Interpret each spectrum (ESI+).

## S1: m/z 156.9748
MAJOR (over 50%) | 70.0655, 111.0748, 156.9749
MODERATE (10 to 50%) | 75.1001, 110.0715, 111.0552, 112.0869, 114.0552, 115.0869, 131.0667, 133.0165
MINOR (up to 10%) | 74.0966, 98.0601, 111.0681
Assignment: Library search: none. No formula scored well. Retention time: 0.3 min.

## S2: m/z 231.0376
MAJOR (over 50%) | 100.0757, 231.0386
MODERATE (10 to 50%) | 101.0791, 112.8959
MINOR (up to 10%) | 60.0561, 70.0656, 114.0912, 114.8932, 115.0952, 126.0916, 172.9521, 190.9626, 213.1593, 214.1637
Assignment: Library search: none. No formula scored well. Retention time: 0.3 min.

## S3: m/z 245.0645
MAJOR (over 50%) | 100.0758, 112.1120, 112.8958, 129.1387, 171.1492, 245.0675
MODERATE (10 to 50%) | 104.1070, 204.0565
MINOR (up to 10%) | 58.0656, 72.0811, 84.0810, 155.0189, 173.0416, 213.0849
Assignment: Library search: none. No formula scored well. Small ions: 58.0656 C3H8N+. Retention time: 0.3 min.

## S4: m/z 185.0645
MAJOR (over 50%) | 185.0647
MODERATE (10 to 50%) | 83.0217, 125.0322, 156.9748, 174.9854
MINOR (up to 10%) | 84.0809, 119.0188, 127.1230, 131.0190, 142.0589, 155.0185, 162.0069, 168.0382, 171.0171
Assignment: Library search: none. No formula scored well. Retention time: 0.3 min.

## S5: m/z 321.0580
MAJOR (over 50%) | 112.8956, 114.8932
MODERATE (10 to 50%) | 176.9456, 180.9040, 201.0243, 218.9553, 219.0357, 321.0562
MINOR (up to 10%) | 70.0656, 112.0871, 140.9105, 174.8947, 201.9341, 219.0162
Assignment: Reads as inorganic or metal-containing ion. A better scan would help confirm this. Retention time: 0.3 min.

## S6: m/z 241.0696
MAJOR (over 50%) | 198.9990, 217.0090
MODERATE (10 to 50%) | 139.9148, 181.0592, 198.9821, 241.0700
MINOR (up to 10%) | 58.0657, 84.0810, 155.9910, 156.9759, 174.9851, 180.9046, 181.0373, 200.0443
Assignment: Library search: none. No formula scored well. Small ions: 58.0657 C3H8N+. Retention time: 0.3 min.

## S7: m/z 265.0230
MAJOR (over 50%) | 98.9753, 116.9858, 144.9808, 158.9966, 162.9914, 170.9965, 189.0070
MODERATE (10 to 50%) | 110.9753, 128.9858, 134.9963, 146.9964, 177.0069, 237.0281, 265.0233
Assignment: Probably not a sample metabolite as such: calcium adduct ion, CaC7H13O8+. Retention time: 0.3 min.

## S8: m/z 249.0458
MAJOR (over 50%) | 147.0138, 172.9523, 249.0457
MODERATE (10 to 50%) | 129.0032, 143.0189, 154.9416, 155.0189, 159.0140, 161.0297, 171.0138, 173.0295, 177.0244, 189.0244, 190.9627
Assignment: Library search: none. No formula scored well. Precursor loses C2H4O2 to 189.0244. Retention time: 0.3 min.

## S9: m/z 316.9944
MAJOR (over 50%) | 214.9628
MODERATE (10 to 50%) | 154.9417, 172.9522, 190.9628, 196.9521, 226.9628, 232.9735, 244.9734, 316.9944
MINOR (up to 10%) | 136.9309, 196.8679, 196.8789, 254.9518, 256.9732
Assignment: Reads as inorganic or metal-containing ion. Retention time: 0.3 min.

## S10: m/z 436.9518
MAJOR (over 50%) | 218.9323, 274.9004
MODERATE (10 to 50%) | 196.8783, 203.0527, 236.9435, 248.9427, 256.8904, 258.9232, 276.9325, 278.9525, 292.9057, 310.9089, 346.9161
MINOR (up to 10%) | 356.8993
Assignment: Reads as inorganic or metal-containing ion. Retention time: 0.3 min.

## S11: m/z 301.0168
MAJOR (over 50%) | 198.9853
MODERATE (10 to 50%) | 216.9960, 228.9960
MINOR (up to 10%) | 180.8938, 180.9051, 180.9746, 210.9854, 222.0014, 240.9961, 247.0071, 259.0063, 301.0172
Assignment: Reads as inorganic or metal-containing ion. A better scan would help confirm this. Retention time: 0.3 min.

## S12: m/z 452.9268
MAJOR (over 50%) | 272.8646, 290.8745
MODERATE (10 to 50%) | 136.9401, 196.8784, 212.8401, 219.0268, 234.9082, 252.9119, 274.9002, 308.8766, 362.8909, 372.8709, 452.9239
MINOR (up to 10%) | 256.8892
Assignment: Reads as inorganic or metal-containing ion. Retention time: 0.4 min.

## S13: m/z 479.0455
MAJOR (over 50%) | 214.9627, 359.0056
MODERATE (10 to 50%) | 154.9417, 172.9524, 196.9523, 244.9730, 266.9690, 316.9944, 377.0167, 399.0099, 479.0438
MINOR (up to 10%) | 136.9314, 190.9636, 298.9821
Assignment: Reads as inorganic or metal-containing ion. A better scan would help confirm this. Retention time: 0.4 min.

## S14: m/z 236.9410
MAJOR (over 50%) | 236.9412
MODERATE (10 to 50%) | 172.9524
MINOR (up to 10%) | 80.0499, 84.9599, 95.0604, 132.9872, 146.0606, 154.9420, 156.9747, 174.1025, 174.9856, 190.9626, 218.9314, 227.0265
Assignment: Reads as inorganic or metal-containing ion. Retention time: 0.4 min.

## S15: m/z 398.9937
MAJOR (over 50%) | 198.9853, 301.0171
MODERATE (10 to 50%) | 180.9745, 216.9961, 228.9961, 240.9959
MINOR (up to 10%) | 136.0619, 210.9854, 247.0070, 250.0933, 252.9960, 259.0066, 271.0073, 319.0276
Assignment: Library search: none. Candidate ion formulas, none certain: C9H13NaO14P+ (score 0.44, explains 85%). Precursor loses H3PO4 to 301.0171. Retention time: 0.4 min.

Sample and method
Organism: Homo sapiens
Instrument: Q Exactive
Preparation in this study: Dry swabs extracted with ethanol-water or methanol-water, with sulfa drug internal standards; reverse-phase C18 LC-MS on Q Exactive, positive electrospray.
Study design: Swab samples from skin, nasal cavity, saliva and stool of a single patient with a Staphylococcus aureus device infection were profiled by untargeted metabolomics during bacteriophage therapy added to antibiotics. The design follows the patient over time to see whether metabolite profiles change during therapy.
Treatment: bacteriophage therapy with antibiotics
Time: day 13
Material: saliva swab
Clinical group: Staphylococcus aureus device infection
Extract: methanol-water (4:1)
Method: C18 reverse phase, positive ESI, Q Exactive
Dataset: Bacteriophage
